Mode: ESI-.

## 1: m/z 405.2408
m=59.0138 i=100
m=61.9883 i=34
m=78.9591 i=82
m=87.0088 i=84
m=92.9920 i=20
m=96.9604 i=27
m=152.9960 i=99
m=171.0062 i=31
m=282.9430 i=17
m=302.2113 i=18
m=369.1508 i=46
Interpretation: Tentative formulas, best first: C20H38O6P-, score 0.61. If C20H38O6P-: fragments: 171.0062 C3H8O6P-, 152.9960 C3H6O5P-, 87.0088 C3H3O3-, 78.9591 O3P-, 59.0138 C2H3O2-. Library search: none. CE 27.5.

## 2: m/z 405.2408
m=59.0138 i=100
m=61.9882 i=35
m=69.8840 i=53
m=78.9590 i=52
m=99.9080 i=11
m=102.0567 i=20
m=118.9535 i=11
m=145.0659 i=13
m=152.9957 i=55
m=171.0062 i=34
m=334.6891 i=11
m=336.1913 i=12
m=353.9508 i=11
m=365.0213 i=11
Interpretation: Small ions: 102.0567 C4H8NO2-, 59.0138 C2H3O2-. Formula: undetermined. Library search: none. CE 27.5.

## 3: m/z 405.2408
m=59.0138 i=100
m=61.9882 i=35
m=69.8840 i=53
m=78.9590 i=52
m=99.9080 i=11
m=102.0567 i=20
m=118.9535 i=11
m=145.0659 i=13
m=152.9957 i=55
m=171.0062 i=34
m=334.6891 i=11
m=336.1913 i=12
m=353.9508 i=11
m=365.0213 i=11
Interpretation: Small ions: 102.0567 C4H8NO2-, 59.0138 C2H3O2-. Formula: undetermined. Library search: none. CE 27.5.

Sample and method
Study organism: Bassia scoparia
Mass spectrometer: Q Exactive
Title: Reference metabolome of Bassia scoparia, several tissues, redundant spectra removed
